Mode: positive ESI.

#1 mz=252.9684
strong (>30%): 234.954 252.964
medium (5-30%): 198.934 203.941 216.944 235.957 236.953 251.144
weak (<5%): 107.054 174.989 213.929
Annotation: Likely inorganic or metal-containing ion. (p = 0.80). Elutes at 1.4 min.

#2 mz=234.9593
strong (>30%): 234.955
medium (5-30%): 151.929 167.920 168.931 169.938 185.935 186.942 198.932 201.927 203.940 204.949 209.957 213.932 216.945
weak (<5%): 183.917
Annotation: Likely inorganic or metal-containing ion. (p = 0.80). Elutes at 0.0 min.

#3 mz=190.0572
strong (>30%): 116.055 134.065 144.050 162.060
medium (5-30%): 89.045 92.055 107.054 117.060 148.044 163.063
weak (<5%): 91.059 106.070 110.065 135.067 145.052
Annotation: Probably not a sample metabolite as such: aluminium adduct ion, AlC10H11O2+. (p = 0.58). Elutes at 2.8 min.

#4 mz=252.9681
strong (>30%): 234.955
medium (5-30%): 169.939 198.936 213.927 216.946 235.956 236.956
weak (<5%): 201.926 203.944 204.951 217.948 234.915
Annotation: Likely inorganic or metal-containing ion. (p = 0.80). Elutes at 0.0 min.

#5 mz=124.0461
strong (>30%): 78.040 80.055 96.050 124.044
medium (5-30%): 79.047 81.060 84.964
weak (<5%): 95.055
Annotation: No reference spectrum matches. No formula scored well. Neutral losses: CO to 96.050, CH2O2 to 78.040. Elutes at 0.4 min.

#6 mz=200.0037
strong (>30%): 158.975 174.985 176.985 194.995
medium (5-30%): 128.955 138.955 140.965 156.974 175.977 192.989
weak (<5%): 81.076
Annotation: Likely inorganic or metal-containing ion. (p = 0.80). Elutes at 0.2 min.

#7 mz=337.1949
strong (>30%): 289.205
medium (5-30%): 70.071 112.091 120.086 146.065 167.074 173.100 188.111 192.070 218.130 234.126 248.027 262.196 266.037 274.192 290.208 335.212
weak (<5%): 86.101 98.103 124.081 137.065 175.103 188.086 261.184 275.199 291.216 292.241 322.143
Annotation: Probably not a sample metabolite as such: calcium adduct ion, CaC14H35NO3S+. (p = 0.59). Elutes at 3.2 min.

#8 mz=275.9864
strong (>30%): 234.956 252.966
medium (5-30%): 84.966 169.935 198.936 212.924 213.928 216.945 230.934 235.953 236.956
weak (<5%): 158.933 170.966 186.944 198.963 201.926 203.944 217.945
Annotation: Likely inorganic or metal-containing ion. (p = 0.80). Elutes at 0.2 min.

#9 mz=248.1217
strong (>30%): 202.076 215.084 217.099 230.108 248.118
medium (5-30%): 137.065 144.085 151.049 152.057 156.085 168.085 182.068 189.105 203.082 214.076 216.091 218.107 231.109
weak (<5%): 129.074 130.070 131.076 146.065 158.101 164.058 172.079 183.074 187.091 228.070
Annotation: Likely metal adduct ion. (p = 0.51). Elutes at 2.7 min.

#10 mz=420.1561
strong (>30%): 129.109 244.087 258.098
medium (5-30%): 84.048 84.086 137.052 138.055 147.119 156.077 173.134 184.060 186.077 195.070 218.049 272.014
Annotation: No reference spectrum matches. Tentative formulas, best first: C20H23FN3O6+ (score 0.51, explains 88%); C21H24F2N3O2S+ (score 0.49, explains 88%). The first would be C20H22FN3O6 as [M+H]+. Assuming C20H23FN3O6+: fragment formulas: 258.098 C11H16NO6+, 184.060 C8H10NO4+, 147.119 C8H16FO+, 138.055 C7H8NO2+, 137.052 C7H6FN2+, 129.109 C8H14F+. Elutes at 0.7 min.

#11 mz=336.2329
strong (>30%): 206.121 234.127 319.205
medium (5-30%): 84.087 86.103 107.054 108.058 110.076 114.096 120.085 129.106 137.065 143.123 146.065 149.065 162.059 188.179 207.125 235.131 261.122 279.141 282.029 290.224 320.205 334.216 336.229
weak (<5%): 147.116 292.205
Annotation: Ion formula probably C18H30N3O3+. A better scan would help confirm this. Some main peaks are unassigned, so the spectrum may be mixed. Elutes at 3.0 min.

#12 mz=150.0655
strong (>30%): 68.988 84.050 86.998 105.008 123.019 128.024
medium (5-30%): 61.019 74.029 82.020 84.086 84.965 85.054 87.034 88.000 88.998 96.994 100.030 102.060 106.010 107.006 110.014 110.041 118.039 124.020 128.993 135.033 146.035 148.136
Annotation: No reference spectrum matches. No formula scored well. Neutral losses: CH4O to 118.039, C2H7N to 105.008. Elutes at 0.4 min.

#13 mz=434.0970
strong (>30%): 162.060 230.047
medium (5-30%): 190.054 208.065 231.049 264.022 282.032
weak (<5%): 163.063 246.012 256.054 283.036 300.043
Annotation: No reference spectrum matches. Tentative formulas, best first: C15H21N3O10P+ (score 0.29, explains 100%). Elutes at 2.9 min.

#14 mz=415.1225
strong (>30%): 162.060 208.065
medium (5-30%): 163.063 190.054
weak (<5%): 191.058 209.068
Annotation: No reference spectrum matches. Tentative formulas, best first: C14H27N2O8S2+ (score 0.22, explains 100%). Elutes at 2.9 min.

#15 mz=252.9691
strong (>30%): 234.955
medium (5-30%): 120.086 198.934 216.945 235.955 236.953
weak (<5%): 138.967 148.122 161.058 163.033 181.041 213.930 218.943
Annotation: Likely inorganic or metal-containing ion. (p = 0.80). Elutes at 2.0 min.

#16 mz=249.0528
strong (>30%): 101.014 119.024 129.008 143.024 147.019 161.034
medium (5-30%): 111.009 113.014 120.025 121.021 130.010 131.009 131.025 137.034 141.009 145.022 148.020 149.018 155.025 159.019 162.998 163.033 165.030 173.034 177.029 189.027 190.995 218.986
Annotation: Probably not a sample metabolite as such: calcium adduct ion, CaC11H14N2Cl+. (p = 0.58). Elutes at 0.3 min.

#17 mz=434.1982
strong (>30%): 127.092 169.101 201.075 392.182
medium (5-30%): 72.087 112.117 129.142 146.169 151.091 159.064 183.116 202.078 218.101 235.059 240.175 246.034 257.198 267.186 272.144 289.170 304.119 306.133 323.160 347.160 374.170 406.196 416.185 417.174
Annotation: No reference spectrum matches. No formula scored well. Neutral losses: NH3 to 417.174, C6H10O5 to 272.144. Elutes at 1.0 min.

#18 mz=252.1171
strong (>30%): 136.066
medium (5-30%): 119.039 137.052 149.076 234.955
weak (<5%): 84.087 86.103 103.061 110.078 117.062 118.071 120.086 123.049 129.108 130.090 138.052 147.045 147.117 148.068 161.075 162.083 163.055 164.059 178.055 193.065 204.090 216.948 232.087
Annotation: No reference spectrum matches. Tentative formulas, best first: C12H18N3OS+ (score 0.11, explains 49%). Elutes at 0.8 min.

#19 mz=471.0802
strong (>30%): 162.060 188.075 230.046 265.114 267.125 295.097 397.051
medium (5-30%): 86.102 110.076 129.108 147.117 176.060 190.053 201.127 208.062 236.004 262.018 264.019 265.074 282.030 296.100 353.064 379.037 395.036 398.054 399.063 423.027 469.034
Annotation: Probably not a sample metabolite as such: calcium adduct ion, CaC16H21N3O11+. (p = 0.53). Elutes at 2.9 min.

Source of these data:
Organism or sample type: Mus musculus
Acquired on: impact
Preparation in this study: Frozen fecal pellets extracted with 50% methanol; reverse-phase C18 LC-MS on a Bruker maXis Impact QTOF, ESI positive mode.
Material: feces
Time: day 24 post-infection
Method: LC-MS C18 positive ESI, maXis Impact
Treatment: Trypanosoma cruzi infection (CL+Luc)
Extract: 50% methanol
Health: Chagas disease (infected)
Infection phase: post
Latitude and longitude as deposited: 32.84 N, 117.26 W
MassIVE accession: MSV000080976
